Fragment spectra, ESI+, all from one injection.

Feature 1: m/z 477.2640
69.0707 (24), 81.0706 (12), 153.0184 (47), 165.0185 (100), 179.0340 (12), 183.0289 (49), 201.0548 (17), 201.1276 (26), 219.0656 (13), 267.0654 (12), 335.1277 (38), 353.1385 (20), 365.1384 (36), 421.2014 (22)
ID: Tentative composition C30H37O5+. Energy setting: 27.5.
Candidates for C30H36O5 [M+H]+, with the chance of each: 5-Hydroxysophoranone, CC(C)=CCc1cc(C2CC(=O)c3c(O)cc(O)c(CC=C(C)C)c3O2)cc(CC=C(C)C)c1O 0.15; schizolaenone A, CC(C)=CCCC(C)=CCc1cc(C2CC(=O)c3c(cc(O)c(CC=C(C)C)c3O)O2)ccc1O 0.05; CC(C)=CCc1cc(C2CC(=O)c3c(cc(O)c(CC=C(C)C)c3O)O2)cc(CC=C(C)C)c1O 0.04; none of these 0.76
Annotated peaks: 421.2014 C26H29O5+ (C4H8 lost); 365.1384 C22H21O5+; 353.1385 C21H21O5+; 335.1277 C21H19O4+; 267.0654 C16H11O4+; 219.0656 C12H11O4+; 201.1276 C14H17O+; 201.0548 C12H9O3+; 183.0289 C8H7O5+; 179.0340 C9H7O4+; 165.0185 C8H5O4+; 153.0184 C7H5O4+; 81.0706 C6H9+; 69.0707 C5H9+

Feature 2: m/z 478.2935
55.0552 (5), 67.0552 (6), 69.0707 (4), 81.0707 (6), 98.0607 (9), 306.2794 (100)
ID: Likely GP-NAE 18:2, CCCCCC=CCC=CCCCCCCCC(=O)NCCOP(=O)(O)OCC(O)CO or a close isomer (C23H44NO7P, [M+H]+). Class: Glycerophospholipids. Energy setting: 27.5.
Candidates for C23H44NO7P [M+H]+, with the chance of each: GP-NAE 18:2, CCCCCC=CCC=CCCCCCCCC(=O)NCCOP(=O)(O)OCC(O)CO 0.74; none of these 0.26
Annotated peaks: 306.2794 C20H36NO+; 98.0607 C5H8NO+; 81.0707 C6H9+; 69.0707 C5H9+; 67.0552 C5H7+; 55.0552 C4H7+

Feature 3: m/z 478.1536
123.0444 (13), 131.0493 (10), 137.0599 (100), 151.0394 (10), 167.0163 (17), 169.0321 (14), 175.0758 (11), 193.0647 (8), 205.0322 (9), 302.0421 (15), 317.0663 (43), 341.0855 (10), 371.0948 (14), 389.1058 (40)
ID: Tentative formulas, best first: C23H28NO8S+ (97% of fragment height). Assuming C23H28NO8S+: assigned ions: 389.1058 C20H21O6S+, 371.0948 C20H19O5S+, 341.0855 C19H17O4S+, 317.0663 C16H13O7+, 205.0322 C11H9O2S+, 193.0647 C14H9O+, 175.0758 C11H11O2+, 169.0321 C8H9O2S+, 167.0163 C8H7O2S+, 151.0394 C8H7O3+, 137.0599 C8H9O2+, 131.0493 C9H7O+, 123.0444 C7H7O2+. Energy setting: 27.5.

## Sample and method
Study organism: Rhynchosia volubilis
Instrument: Q Exactive
Study: Reference metabolome of Rhynchosia volubilis, several tissues, redundant spectra removed
